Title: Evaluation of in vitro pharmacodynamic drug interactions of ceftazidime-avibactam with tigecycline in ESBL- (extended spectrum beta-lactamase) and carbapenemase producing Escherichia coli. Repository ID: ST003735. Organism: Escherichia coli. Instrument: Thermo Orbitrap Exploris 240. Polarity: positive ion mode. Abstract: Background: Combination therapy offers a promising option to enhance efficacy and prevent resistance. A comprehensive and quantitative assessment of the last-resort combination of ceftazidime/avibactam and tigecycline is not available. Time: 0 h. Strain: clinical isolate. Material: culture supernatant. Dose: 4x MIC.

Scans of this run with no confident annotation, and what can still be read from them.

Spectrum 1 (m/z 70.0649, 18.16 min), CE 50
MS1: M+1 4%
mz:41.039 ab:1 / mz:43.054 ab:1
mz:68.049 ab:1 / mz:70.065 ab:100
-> Composition C4H8N+; not identified further.
Peaks:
41.039: C3H5+ (loss of CH3N)
43.054: C3H7+ (loss of HCN)
70.065: C4H8N+ (precursor)

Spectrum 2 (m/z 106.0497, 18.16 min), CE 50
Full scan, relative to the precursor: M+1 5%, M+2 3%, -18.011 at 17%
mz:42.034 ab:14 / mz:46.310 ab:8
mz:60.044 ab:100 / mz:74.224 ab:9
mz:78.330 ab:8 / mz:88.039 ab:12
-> Likely SERINE, NC(CO)C(=O)O (C3H7NO3, [M+H]+).
Candidates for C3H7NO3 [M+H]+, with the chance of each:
SERINE, NC(CO)C(=O)O 0.72
other 0.28
Peaks:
42.034: C2H4N+ (loss of CH2O2 + H2O)
60.044: C2H6NO+ (loss of CH2O2)
88.039: C3H6NO2+ (loss of H2O)

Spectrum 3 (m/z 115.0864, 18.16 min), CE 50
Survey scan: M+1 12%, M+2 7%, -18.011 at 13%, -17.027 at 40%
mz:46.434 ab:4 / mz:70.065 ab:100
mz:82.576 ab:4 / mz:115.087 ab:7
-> Composition C5H11N2O+; not identified further. This scan alone may not settle the call.
Candidates, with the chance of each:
Ornithine, NCCCC(N)C(=O)O as [M+H-H2O]+ 0.30
prolinamide, NC(=O)C1CCCN1 as [M+H]+ 0.08
3-aminopiperidin-2-one, NC1CCCNC1=O as [M+H]+ 0.04
other 0.58
Peaks:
70.065: C4H8N+ (loss of CH3NO)
115.087: C5H11N2O+ (precursor)

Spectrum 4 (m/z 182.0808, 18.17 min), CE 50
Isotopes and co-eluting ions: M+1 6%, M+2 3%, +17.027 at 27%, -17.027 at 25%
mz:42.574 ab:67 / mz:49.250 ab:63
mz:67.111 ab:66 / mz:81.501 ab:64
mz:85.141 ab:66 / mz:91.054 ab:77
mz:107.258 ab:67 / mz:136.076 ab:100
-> Composition C9H12NO3+; not identified further. This scan alone may not settle the call. Some main peaks are unassigned, so the spectrum may be mixed.

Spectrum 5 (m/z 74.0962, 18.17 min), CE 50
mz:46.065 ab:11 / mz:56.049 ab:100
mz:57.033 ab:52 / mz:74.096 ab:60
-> Best ion formula, uncertain: C4H12N+. The spectrum may be mixed.

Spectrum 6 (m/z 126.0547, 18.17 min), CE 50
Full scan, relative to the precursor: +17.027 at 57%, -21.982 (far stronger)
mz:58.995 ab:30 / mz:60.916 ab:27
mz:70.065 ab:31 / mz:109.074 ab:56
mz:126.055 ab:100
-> Best ion formula, uncertain: C6H8NO2+.

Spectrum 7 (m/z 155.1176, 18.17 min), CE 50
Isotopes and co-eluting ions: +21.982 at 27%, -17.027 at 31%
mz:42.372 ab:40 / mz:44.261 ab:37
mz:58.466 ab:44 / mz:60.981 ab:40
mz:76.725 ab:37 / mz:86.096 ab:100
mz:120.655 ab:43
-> Composition C8H15N2O+; not identified further. This scan alone may not settle the call. Some main peaks are unassigned, so the spectrum may be mixed.

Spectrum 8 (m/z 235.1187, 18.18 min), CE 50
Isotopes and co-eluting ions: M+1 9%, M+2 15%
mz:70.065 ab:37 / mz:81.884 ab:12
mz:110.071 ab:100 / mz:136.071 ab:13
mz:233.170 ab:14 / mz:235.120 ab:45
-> Likely Cyclo(his-pro), O=C1C(Cc2cnc[nH]2)N=C(O)C2CCCN12 (C11H14N4O2, [M+H]+). Likely class: Carboxylic acids and derivatives.
Candidates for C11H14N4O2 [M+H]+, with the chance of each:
Cyclo(his-pro), O=C1C(Cc2cnc[nH]2)N=C(O)C2CCCN12 0.76
other 0.24
Peaks:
70.065: C4H8N+ pyrrolinium (proline/pyrrolidine immonium)
110.071: C5H8N3+ histidine immonium
235.120: C11H15N4O2+ (precursor)

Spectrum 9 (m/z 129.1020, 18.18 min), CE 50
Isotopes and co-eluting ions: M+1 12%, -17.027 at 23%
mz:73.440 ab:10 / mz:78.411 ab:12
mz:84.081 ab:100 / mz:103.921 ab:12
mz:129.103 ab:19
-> Likely formula C6H12N2O ([M+H]+, ion C6H13N2O+). This scan alone may not settle the call.
Candidates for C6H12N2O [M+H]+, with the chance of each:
NC1CCCCNC1=O 0.31
other 0.69
Peaks:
84.081: C5H10N+ (loss of CH3NO)
129.103: C6H13N2O+ (precursor)

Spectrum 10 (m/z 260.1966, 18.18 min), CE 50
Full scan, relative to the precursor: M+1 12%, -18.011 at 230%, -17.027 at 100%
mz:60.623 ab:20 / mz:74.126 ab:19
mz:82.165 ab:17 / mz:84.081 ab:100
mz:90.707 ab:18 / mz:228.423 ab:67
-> Composition C12H26N3O3+; not identified further. This scan alone may not settle the call. Some main peaks are unassigned, so the spectrum may be mixed.

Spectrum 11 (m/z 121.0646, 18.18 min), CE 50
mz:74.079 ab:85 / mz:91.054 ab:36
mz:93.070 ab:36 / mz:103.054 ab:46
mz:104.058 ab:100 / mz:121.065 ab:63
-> Composition C8H9O+; not identified further. The spectrum may be mixed.

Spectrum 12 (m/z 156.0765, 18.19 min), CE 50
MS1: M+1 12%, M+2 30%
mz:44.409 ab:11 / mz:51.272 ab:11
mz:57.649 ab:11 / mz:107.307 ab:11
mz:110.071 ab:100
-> Likely histidine, NC(Cc1c[nH]cn1)C(=O)O (C6H9N3O2, [M+H]+). This scan alone may not settle the call.
Candidates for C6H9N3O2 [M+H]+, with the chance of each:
histidine, NC(Cc1c[nH]cn1)C(=O)O 0.88
other 0.12
Peaks:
110.071: C5H8N3+ histidine immonium

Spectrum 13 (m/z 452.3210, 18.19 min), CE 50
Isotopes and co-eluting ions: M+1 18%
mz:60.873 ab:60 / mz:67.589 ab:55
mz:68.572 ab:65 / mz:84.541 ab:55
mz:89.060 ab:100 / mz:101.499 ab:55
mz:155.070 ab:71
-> Composition C22H46NO8+; not identified further. This scan alone may not settle the call. Some main peaks are unassigned, so the spectrum may be mixed.

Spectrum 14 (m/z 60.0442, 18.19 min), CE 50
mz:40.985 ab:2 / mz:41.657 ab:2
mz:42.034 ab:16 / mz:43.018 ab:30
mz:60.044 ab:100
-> Composition C2H6NO+; not identified further. Possibly formed in the source.
Peaks:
42.034: C2H4N+ (loss of H2O)
43.018: C2H3O+ (loss of NH3)
60.044: C2H6NO+ (precursor)

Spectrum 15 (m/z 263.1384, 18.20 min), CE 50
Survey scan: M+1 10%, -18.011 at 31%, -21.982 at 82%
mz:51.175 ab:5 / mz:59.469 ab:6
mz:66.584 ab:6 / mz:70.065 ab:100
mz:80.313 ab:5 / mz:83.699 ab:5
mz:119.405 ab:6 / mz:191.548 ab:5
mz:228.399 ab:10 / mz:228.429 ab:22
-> Likely formula C14H18N2O3 ([M+H]+, ion C14H19N2O3+). This scan alone may not settle the call.
Candidates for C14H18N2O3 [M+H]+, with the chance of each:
Prolylyphenylalanine, O=C(O)C(Cc1ccccc1)NC(=O)C1CCCN1 0.29
other 0.71
Peaks:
70.065: C4H8N+ (loss of C10H11NO3)

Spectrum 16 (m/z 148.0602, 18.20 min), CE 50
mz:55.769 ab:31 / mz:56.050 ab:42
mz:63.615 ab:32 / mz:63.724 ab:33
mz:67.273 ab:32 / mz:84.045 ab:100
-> [M+H]+ of C5H9NO4; probably glutamic acid, NC(CCC(=O)O)C(=O)O or a near isomer. The spectrum may be mixed.
Candidates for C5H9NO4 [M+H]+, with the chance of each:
glutamic acid, NC(CCC(=O)O)C(=O)O 0.46
other 0.54
Peaks:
56.050: C3H6N+ (loss of C2H4O4)
84.045: C4H6NO+ (loss of CH2O2 + H2O)

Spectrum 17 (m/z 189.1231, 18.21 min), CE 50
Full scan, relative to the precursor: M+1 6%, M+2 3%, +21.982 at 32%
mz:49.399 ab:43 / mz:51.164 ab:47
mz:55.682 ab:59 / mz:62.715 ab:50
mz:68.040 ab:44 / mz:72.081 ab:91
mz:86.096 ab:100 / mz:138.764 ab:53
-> Likely formula C8H16N2O3 ([M+H]+, ion C8H17N2O3+). Some main peaks are unassigned, so the spectrum may be mixed.

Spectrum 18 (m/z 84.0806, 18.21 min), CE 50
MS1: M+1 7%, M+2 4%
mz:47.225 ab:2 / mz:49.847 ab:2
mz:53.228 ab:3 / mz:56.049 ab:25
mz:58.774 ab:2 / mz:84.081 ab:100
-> Composition C5H10N+; not identified further. This scan alone may not settle the call.
Candidates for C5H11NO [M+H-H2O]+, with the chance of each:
Prolinol, OCC1CCCN1 0.22
other 0.78
Peaks:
56.049: C3H6N+ (loss of C2H4)
84.081: C5H10N+ (precursor)

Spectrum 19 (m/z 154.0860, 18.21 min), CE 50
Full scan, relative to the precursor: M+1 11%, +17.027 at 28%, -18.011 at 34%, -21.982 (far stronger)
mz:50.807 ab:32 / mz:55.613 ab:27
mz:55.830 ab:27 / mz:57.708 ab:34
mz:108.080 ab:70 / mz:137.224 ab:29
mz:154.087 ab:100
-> Composition C8H12NO2+; not identified further. This scan alone may not settle the call.
